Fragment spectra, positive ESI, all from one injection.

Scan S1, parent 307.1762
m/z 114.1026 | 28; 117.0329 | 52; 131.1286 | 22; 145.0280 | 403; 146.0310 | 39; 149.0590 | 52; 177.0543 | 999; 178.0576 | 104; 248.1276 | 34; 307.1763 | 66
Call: Likely formula C15H22N4O3 ([M+H]+, ion C15H23N4O3+). Class: Cinnamic acids and derivatives. Confidence 0.98. RT 190 s.
Possible structures for C15H22N4O3 [M+H]+ (probability): 30% Feruloyl agmatine, COc1cc(C=CC(=O)NCCCCNC(=N)N)ccc1O; 70% other
Peaks: 117.0329 C8H5O+ (loss of C7H18N4O2); 145.0280 C9H5O2+ (loss of C6H18N4O); 149.0590 C9H9O2+ (loss of C6H14N4O); 177.0543 C10H9O3+ (loss of C5H14N4); 307.1763 precursor

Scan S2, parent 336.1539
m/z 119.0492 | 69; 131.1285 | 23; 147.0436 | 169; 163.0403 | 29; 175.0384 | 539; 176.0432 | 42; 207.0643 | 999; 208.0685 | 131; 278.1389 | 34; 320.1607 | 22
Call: Formula candidates: C16H22N3O5+, score 0.09. RT 197 s.

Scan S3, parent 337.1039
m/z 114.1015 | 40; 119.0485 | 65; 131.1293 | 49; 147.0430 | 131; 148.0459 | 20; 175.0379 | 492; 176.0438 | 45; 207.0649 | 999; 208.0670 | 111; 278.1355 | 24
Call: Likely Diethylene glycol dibenzoate, O=C(OCCOCCOC(=O)c1ccccc1)c1ccccc1 (C18H18O5, [M+Na]+). Another ion of the same compound would help confirm this. Confidence 0.71. RT 198 s.
Peaks: 119.0485 C8H7O+; 147.0430 C9H7O2+ (loss of C9H11NaO3); 175.0379 C10H7O3+ (loss of C8H11NaO2); 207.0649 C11H11O4+ (loss of C7H7NaO)

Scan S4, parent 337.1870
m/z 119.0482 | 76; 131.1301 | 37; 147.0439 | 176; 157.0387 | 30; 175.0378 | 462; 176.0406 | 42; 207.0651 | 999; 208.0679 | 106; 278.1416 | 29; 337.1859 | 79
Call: [M+H]+ of C16H24N4O4; best candidate, uncertain: Sinapoylagmatine, COc1cc(C=CC(=O)NCCCCN=C(N)N)cc(OC)c1O. Class: Cinnamic acids and derivatives. Confidence 0.55. RT 198 s.
Possible structures for C16H24N4O4 [M+H]+ (probability): 55% Sinapoylagmatine, COc1cc(C=CC(=O)NCCCCN=C(N)N)cc(OC)c1O; 45% other
Peaks: 119.0482 C8H7O+; 147.0439 C9H7O2+ (loss of C7H18N4O2); 175.0378 C10H7O3+ (loss of C6H18N4O); 207.0651 C11H11O4+ (loss of C5H14N4); 337.1859 precursor

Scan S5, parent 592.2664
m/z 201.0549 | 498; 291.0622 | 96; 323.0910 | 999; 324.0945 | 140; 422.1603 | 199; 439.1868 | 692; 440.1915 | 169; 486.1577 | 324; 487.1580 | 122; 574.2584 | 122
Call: Best ion formula, uncertain: C32H38N3O8+. Confidence 0.57. RT 200 s.
Peaks: 201.0549 C12H9O3+; 323.0910 C19H15O5+; 422.1603 C24H24NO6+ (loss of C8H14N2O2); 439.1868 C24H27N2O6+ (loss of C8H11NO2)

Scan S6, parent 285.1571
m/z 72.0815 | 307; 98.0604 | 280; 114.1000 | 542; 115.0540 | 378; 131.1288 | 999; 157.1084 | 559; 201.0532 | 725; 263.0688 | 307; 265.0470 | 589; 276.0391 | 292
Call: By mass alone: 131.1288 C5H15N4+, 115.0540 C9H7+, 98.0604 C5H8NO+. RT 203 s.

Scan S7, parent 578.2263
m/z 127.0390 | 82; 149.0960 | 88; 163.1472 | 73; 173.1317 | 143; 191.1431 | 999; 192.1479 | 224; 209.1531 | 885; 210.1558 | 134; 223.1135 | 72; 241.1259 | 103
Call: By mass alone: 173.1317 C13H17+, 163.1472 C12H19+, 149.0960 C10H13O+, 127.0390 C6H7O3+. RT 204 s.

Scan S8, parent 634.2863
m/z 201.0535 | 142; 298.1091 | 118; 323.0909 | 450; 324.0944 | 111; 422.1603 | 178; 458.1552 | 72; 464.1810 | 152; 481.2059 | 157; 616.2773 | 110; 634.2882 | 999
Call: Not annotated. RT 211 s.

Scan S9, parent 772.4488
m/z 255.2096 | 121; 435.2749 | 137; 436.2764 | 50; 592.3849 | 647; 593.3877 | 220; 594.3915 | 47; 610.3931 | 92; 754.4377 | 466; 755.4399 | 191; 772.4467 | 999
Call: Likely formula C39H65NO14 ([M+H]+, ion C39H66NO14+). Class: Steroids and steroid derivatives. Confidence 0.84. RT 216 s.
Peaks: 255.2096 C19H27+; 435.2749 C25H39O6+; 592.3849 C33H54NO8+ (loss of C6H12O6); 610.3931 C33H56NO9+ (loss of C6H10O5); 754.4377 C39H64NO13+ (loss of H2O); 772.4467 precursor

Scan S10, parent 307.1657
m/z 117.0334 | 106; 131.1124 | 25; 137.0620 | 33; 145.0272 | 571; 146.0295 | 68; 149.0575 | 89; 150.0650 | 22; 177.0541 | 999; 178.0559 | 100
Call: Likely COc1cc(C=CC(=O)NCCCCNC(C)=O)ccc1O (C16H22N2O4, [M+H]+). Class: Cinnamic acids and derivatives. Confidence 0.88. RT 219 s.
Possible structures for C16H22N2O4 [M+H]+ (probability): 88% COc1cc(C=CC(=O)NCCCCNC(C)=O)ccc1O; 12% other
Peaks: 117.0334 C8H5O+ (loss of C8H18N2O3); 145.0272 C9H5O2+ (loss of C7H18N2O2); 177.0541 C10H9O3+ feruloyl acylium

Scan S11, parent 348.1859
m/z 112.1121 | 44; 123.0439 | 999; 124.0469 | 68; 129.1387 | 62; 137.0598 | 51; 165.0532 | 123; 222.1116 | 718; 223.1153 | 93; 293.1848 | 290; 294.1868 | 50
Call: By mass alone: 137.0598 C8H9O2+, 129.1387 C7H17N2+, 123.0439 C7H7O2+. RT 222 s.

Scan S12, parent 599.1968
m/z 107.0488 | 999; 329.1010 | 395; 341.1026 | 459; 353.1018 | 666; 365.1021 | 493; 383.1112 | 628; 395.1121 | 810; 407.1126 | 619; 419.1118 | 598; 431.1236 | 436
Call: Likely Phloretin + C-Hex, C-Hex, O=C(CCc1ccc(O)cc1)c1c(O)c(C2OC(CO)C(O)C(O)C2O)c(O)c(C2OC(CO)C(O)C(O)C2O)c1O (C27H34O15, [M+H]+). Class: Linear 1,3-diarylpropanoids. Confidence 0.76. RT 226 s.
Possible structures for C27H34O15 [M+H]+ (probability): 76% Phloretin + C-Hex, C-Hex, O=C(CCc1ccc(O)cc1)c1c(O)c(C2OC(CO)C(O)C(O)C2O)c(O)c(C2OC(CO)C(O)C(O)C2O)c1O; 4% O=C(CCc1cc(C2OC(CO)C(O)C(O)C2O)c(O)c(C2OC(CO)C(O)C(O)C2O)c1)c1c(O)cc(O)cc1O; 20% other
Peaks: 107.0488 C7H7O+ hydroxybenzyl; 329.1010 C18H17O6+; 341.1026 C19H17O6+; 419.1118 C24H19O7+ (loss of C3H16O8)

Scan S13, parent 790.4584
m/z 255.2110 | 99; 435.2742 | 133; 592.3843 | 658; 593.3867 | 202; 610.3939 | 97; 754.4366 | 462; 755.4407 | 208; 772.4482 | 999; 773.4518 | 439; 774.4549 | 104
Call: Losses from the precursor: H2O to 772.4482, 2 H2O to 754.4366. RT 228 s.

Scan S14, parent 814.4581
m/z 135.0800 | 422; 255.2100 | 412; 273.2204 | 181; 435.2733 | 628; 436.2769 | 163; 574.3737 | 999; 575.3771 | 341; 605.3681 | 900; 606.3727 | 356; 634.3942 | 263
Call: Losses from the precursor: C6H12O6 to 634.3942. RT 228 s.

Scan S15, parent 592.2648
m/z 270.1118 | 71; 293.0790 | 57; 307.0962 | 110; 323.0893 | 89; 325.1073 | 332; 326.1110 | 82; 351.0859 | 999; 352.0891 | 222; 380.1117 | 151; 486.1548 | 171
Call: Likely formula C32H37N3O8 ([M+H]+, ion C32H38N3O8+). Confidence 0.86. RT 232 s.
Possible structures for C32H37N3O8 [M+H]+ (probability): 13% COc1cc(C2Oc3c(OC)cc(C=CC(=O)NCCCCN)cc3C2C(=O)NCC(O)c2ccc(O)cc2)ccc1O (in silico); 87% other
Peaks: 270.1118 C16H16NO3+; 307.0962 C19H15O4+; 325.1073 C19H17O5+; 351.0859 C20H15O6+; 380.1117 C21H18NO6+

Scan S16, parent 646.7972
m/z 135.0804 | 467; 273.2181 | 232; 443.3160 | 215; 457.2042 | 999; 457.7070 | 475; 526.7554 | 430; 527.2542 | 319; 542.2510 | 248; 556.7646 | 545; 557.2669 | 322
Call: By mass alone: 135.0804 C9H11O+. RT 236 s.

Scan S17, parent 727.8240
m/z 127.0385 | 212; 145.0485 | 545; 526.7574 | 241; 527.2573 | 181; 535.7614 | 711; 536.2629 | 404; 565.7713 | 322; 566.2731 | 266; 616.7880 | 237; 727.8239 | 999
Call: Losses from the precursor: C6H10O5 to 565.7713. RT 237 s.

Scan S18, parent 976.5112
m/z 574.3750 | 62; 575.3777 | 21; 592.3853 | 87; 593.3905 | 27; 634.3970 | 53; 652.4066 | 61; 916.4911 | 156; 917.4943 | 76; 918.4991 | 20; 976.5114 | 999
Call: Losses from the precursor: C2H4O2 to 916.4911, C12H20O10 to 652.4066. RT 237 s.

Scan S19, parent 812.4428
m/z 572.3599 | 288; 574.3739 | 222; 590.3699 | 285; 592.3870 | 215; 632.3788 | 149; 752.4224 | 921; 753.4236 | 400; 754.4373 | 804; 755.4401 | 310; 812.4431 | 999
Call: Losses from the precursor: C2H4O2 to 752.4224, C6H12O6 to 632.3788. RT 239 s.

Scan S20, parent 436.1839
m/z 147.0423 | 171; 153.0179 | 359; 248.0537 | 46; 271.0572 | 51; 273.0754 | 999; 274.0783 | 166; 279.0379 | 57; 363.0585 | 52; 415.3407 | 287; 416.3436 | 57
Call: [M+Na]+ of C22H27N3O5; a weak lead is Thr-Phe-Phe, CC(O)C(N)C(=O)NC(Cc1ccccc1)C(=O)NC(Cc1ccccc1)C(=O)O or something close to it. Another ion of the same compound would help confirm this. Confidence 0.54. RT 239 s.
Peaks: 153.0179 C7H5O4+; 248.0537 C12H10NO5+ (loss of C10H17N2Na); 271.0572 C13H12NaO5+ (loss of C9H15N3); 273.0754 C15H13O5+ (loss of C7H14N3Na); 279.0379 C13H8N2NaO4+ (loss of C9H19NO)

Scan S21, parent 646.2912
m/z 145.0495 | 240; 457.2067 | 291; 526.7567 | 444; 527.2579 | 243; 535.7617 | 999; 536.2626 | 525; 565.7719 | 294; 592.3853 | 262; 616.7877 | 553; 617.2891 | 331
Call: No annotation. RT 240 s.

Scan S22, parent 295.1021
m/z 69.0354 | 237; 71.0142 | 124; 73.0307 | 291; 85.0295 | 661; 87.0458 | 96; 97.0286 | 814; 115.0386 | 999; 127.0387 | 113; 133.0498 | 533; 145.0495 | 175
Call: Losses from the precursor: C6H10O5 to 133.0498, C6H12O6 to 115.0386. By mass alone: 127.0387 C6H7O3+, 115.0386 C5H7O3+, 97.0286 C5H5O2+. RT 240 s.

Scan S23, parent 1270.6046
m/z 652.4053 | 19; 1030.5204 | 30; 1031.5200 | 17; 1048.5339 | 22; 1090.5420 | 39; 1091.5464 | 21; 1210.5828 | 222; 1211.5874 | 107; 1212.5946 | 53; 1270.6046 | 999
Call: Likely formula C58H95NO29 ([M+H]+, ion C58H96NO29+). Class: Steroids and steroid derivatives. Confidence 0.89. RT 243 s.
Possible structures for C58H95NO29 [M+H]+ (probability): 47% Esculeoside A, CC(=O)OC1CC(COC2OC(CO)C(O)C(O)C2O)CNC12OC1CC3C4CCC5CC(OC6OC(CO)C(OC7OC(CO)C(O)C(OC8OCC(O)C(O)C8O)C7OC7OC(CO)C(O)C(O)C7O)C(O)C6O)CCC5(C)C4CCC3(C)C1C2C; 9% CC(=O)OC1C(OC2OC(CO)C(O)C(O)C2O)C(C)CNC12OC1CC3C4CCC5CC(OC6OC(CO)C(OC7OC(CO)C(O)C(OC8OCC(O)C(O)C8O)C7OC7OC(CO)C(O)C(O)C7O)C(O)C6O)CCC5(C)C4CCC3(C)C1C2C; 9% CC(=O)OC1CC(COC2OC(CO)C(O)C(O)C2O)CNC12OC1CC3C4CCC5CC(OC6OC(CO)C(OC7OC(CO)C(OC8OCC(O)C(O)C8O)C(O)C7OC7OC(CO)C(O)C(O)C7O)C(O)C6O)CCC5(C)C4CCC3(C)C1C2C; 6% CC(=O)OC1CC(COC2OC(CO)C(O)C(O)C2O)CNC12OC1CC3C4CCC5CC(OC6OC(CO)C(OC7OC(CO)C(O)C(O)C7OC7OC(CO)C(O)C(OC8OCC(O)C(O)C8O)C7O)C(O)C6O)CCC5(C)C4CCC3(C)C1C2C; 29% other
Peaks: 1031.5200 C47H83O24+; 1090.5420 C52H84NO23+ (loss of C6H12O6); 1091.5464 C49H87O26+ (loss of C9H9NO3); 1210.5828 C56H92NO27+ (loss of C2H4O2); 1212.5946 C56H94NO27+ (loss of C2H2O2); 1270.6046 precursor

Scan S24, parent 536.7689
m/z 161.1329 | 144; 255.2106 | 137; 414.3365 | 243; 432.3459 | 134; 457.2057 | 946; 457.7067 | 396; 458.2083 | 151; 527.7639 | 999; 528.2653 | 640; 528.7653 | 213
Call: By mass alone: 161.1329 C12H17+. RT 244 s.

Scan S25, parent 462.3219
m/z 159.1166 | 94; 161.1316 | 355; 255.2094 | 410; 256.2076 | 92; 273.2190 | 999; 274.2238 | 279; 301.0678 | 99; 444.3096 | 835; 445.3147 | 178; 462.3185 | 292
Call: Losses from the precursor: H2O to 444.3096. By mass alone: 161.1316 C12H17+, 159.1166 C12H15+. RT 249 s.

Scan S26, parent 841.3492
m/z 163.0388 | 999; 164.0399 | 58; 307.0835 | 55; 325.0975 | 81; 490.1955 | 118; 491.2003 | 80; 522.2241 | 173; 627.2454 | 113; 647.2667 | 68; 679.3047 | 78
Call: Best ion formula, uncertain: C41H53N4O15+. A better scan would help confirm this. Confidence 0.69. RT 251 s.
Possible structures for C41H52N4O15 [M+H]+ (probability): 17% COC(=O)C1C(=O)c2c([nH]c(Cc3[nH]c(C=O)c(C)c3CCOC3OC(CO)C(O)C(O)C3O)c2C)C1c1[nH]c(CC2NC(=O)C(C(O)CO)=C2C)c(C)c1CCC(=O)O; 83% other
Peaks: 163.0388 C9H7O3+; 490.1955 C27H28N3O6+; 491.2003 C24H31N2O9+

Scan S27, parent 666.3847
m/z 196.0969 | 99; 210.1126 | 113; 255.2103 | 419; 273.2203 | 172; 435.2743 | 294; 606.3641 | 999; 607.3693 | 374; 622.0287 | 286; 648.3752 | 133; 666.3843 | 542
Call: Best ion formula, uncertain: C35H56NO11+. Confidence 0.59. RT 252 s.
Possible structures for C35H55NO11 [M+H]+ (probability): 11% CC(=O)OC1CC(C(=O)O)CNC12OC1CC3C4CCC5CC(OC6OC(CO)C(O)C(O)C6O)CCC5(C)C4CCC3(C)C1C2C (in silico); 89% other
Peaks: 196.0969 C10H14NO3+; 210.1126 C11H16NO3+; 255.2103 C19H27+; 273.2203 C19H29O+; 435.2743 C25H39O6+; 606.3641 C33H52NO9+ (loss of C2H4O2); 648.3752 C35H54NO10+ (loss of H2O); 666.3843 precursor

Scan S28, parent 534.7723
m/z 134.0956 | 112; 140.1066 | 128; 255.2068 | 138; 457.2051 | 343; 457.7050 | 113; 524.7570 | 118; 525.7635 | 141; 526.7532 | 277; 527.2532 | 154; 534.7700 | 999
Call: By mass alone: 134.0956 C9H12N+. RT 258 s.

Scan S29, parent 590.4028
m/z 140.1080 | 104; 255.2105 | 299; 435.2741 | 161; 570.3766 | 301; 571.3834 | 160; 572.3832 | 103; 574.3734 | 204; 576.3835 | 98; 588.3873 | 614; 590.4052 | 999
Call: Likely formula C34H55NO7 ([M+H]+, ion C34H56NO7+). RT 259 s.

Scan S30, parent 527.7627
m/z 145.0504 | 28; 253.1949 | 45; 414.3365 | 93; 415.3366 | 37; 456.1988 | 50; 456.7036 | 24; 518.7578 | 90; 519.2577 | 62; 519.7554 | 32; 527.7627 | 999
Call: Not annotated. RT 267 s.

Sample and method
Source given for the study: food metagenome
Acquired on: maXis
Material: food
Extract: ethanol-water
Method: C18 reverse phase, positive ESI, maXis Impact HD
Study: GFOP - Food - Plate1-26;28
MassIVE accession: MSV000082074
